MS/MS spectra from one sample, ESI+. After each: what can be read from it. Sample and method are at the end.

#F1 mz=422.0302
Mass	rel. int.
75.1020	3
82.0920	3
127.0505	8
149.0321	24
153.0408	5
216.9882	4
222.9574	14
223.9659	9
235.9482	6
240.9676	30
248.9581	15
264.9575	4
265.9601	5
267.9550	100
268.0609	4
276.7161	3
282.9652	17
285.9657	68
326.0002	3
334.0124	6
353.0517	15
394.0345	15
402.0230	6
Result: Reads as inorganic or metal-containing ion. Confidence 0.80. Eluted at 66 s.

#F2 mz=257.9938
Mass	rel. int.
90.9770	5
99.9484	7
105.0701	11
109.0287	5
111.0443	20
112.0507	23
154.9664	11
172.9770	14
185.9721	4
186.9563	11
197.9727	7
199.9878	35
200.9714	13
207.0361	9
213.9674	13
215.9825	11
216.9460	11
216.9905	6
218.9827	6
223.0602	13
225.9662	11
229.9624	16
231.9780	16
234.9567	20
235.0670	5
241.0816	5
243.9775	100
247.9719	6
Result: Reads as iron adduct ion (FeC8H9N3O2Na+). Confidence 0.89. Eluted at 61 s.

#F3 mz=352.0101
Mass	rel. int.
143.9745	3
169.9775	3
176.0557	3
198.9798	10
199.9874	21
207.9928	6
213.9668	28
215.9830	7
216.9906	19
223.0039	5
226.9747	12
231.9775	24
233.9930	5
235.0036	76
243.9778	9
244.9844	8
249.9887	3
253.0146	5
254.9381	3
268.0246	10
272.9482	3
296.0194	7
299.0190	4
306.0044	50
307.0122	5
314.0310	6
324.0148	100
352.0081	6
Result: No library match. Ranked ion formulas (unconfirmed): C11H12Cl2N3O6+ (97% of fragment height); C9H12N3O8P2+ (97% of fragment height). Losses from the precursor: CO to 324.0148, CH2O2 to 306.0044. Eluted at 68 s.

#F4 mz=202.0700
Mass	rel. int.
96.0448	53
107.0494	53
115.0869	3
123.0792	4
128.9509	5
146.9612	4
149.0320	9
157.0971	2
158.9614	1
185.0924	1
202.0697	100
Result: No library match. No confident formula. By mass alone: 96.0448 C5H6NO+. Eluted at 62 s.

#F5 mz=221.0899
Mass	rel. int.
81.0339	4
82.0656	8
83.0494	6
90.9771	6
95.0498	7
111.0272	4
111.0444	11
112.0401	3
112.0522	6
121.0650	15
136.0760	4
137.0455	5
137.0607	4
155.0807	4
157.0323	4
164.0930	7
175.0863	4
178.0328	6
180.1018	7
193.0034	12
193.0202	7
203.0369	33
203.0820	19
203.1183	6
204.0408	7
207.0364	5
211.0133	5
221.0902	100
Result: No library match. No confident formula. By mass alone: 164.0930 C7H10N5+, 136.0760 C8H10NO+, 121.0650 C8H9O+, 111.0444 C6H7O2+, 95.0498 C6H7O+, 83.0494 C5H7O+, 82.0656 C5H8N+, 81.0339 C5H5O+. Eluted at 60 s.

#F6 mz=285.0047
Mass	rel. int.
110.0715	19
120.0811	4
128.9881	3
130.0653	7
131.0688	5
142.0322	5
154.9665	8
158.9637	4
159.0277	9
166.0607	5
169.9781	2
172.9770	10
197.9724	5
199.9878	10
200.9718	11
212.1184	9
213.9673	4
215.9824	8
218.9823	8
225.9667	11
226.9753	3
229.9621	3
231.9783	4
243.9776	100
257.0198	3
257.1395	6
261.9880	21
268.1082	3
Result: Reads as inorganic or metal-containing ion. Confidence 0.80. Eluted at 64 s.

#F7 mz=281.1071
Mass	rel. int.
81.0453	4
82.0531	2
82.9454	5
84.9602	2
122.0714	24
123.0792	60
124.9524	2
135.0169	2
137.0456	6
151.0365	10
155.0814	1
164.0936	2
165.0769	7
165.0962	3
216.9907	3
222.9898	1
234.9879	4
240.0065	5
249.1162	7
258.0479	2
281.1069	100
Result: Tentatively Cc1ncc(Cn2c(C)c(CCO)sc2=O)c(N)n1 (C12H16N4O2S, [M+H]+). Confidence 0.62. Eluted at 71 s.
Possible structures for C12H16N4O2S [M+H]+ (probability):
0.62 Cc1ncc(Cn2c(C)c(CCO)sc2=O)c(N)n1
0.38 other
Assigned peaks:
81.0453 = C4H5N2+
122.0714 = C6H8N3+
123.0792 = C6H9N3+•
137.0456 = C5H5N4O+
165.0769 = C7H9N4O+
281.1069 = precursor

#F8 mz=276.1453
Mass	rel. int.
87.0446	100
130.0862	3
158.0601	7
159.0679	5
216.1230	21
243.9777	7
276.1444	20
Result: [M+H]+ of C12H21NO6, probably 2-[bis(2-acetyloxyethyl)amino]ethyl acetate, CC(=O)OCCN(CCOC(C)=O)CCOC(C)=O. Class: Carboxylic acids and derivatives. Confidence 0.75. Eluted at 61 s.
Possible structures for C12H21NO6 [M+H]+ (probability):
0.75 2-[bis(2-acetyloxyethyl)amino]ethyl acetate, CC(=O)OCCN(CCOC(C)=O)CCOC(C)=O
0.25 other
Assigned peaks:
87.0446 = C4H7O2+ (piece *CCOC(C)=O)
158.0601 = C10H8NO+
216.1230 = C10H18NO4+ (piece *CCN(CCOC(C)=O)CCOC(C)=O)
276.1444 = precursor

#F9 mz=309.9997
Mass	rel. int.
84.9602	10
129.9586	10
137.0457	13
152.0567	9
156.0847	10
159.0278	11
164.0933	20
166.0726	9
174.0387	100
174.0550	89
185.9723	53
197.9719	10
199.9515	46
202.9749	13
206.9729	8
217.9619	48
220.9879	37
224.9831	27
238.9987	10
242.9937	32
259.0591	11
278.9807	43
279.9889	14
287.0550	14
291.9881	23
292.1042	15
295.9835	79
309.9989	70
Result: Reads as inorganic or metal-containing ion. Confidence 0.80. Eluted at 60 s.

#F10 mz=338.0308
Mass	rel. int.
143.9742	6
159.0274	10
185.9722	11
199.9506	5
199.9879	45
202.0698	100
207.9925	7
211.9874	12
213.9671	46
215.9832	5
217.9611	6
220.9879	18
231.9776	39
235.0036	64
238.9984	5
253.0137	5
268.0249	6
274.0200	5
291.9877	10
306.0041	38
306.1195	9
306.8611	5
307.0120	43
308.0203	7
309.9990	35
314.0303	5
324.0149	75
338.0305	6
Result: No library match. No confident formula. Losses from the precursor: C2H4 to 309.9990, CH4O to 306.0041. Eluted at 62 s.

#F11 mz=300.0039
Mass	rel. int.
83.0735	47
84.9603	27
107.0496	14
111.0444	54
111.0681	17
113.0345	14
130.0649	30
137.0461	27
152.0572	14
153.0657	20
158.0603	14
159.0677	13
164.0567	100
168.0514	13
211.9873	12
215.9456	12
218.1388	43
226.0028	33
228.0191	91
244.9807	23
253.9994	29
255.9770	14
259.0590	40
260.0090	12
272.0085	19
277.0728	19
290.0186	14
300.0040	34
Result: Reads as iron adduct ion (FeC9H12N2O6+). A better scan would help confirm this. Confidence 0.78. Eluted at 70 s.

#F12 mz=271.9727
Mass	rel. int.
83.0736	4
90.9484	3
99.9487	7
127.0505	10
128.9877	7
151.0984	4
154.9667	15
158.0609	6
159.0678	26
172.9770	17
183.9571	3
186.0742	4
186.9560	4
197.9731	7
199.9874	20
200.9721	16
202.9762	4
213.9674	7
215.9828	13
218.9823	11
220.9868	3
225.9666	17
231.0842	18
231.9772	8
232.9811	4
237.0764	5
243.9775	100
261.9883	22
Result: Reads as inorganic or metal-containing ion. Confidence 0.80. Eluted at 67 s.

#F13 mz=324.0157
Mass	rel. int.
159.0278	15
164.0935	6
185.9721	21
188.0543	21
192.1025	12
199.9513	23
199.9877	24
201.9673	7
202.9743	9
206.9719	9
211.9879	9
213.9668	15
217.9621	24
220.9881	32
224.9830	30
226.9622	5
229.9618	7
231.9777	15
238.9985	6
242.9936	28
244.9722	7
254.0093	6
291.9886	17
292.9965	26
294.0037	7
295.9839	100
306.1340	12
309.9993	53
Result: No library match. No confident formula. Losses from the precursor: C2H4 to 295.9839, CH4O to 291.9886. Eluted at 58 s.

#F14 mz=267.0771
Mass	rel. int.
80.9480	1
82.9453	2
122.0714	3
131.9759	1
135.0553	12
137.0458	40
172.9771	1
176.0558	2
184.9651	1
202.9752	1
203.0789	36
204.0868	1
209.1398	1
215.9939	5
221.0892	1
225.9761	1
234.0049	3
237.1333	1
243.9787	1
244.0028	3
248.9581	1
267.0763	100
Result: Likely formula C10H16N2O3S ([M+Na]+, ion C10H16N2NaO3S+). Another ion of the same compound would help confirm this. Confidence 0.92. Eluted at 63 s.
Assigned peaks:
135.0553 = C7H7N2O+
203.0789 = C9H12N2NaO2+ (CH4OS lost)
267.0763 = precursor

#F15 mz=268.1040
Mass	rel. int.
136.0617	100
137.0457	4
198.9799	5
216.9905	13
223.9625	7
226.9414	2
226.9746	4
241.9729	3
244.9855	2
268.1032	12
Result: Tentatively Adenosine, Nc1ncnc2c1ncn2C1OC(CO)C(O)C1O or a related isomer (C10H13N5O4, [M+H]+). Class: Purine nucleosides. A better scan would help confirm this. Confidence 0.55. Eluted at 59 s.
Possible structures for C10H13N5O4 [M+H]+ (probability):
0.24 Adenosine, Nc1ncnc2c1ncn2C1OC(CO)C(O)C1O
0.03 2-(hydroxymethyl)-5-(2-imino-1H-purin-9-yl)oxolane-3,4-diol, N=c1nc2c(c[nH]1)ncn2C1OC(CO)C(O)C1O
0.03 2-(6-aminopurin-9-yl)oxane-3,4,5-triol, Nc1ncnc2c1ncn2C1OCC(O)C(O)C1O
0.70 other
Assigned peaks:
136.0617 = C5H6N5+
268.1032 = precursor

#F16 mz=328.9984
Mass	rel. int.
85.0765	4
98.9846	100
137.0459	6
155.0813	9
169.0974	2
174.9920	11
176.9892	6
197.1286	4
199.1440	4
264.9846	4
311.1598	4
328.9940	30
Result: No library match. No confident formula. Eluted at 64 s.

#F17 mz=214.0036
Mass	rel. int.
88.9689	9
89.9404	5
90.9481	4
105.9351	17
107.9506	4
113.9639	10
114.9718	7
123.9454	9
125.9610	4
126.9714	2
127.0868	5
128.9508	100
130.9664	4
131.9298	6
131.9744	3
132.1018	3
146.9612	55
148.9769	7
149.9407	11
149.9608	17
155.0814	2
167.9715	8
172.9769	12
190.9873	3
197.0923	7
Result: Reads as inorganic or metal-containing ion. Confidence 0.80. Eluted at 53 s.

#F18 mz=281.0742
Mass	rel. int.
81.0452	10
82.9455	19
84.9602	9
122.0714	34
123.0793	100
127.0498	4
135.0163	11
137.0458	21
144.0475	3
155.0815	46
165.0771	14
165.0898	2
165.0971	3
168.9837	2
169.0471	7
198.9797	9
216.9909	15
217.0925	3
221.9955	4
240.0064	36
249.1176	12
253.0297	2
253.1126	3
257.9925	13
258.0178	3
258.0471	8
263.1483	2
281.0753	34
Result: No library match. No confident formula. Losses from the precursor: C6H10O4 to 135.0163. By mass alone: 155.0815 C7H11N2O2+, 137.0458 C5H5N4O+, 122.0714 C6H8N3+, 81.0452 C4H5N2+. Eluted at 68 s.

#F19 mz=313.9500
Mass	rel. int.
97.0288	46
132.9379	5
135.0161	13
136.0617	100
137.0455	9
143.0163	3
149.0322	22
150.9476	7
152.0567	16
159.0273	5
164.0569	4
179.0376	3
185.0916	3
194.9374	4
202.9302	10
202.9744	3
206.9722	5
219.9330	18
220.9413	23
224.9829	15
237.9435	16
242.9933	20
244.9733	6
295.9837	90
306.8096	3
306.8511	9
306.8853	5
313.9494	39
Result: Reads as iron adduct ion (FeC8H7N4O4Cl+). Confidence 0.60. Eluted at 56 s.

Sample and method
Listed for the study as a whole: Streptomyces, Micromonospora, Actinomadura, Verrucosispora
Acquired on: Q Exactive
Study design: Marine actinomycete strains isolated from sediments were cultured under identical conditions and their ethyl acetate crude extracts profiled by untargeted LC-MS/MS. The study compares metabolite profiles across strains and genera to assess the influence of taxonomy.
Run details: method: Q Exactive, C18, positive mode; material: bacterial culture crude extract; extract: ethyl acetate; time: 7 days; strain: PTE-039; medium: medium A1
Data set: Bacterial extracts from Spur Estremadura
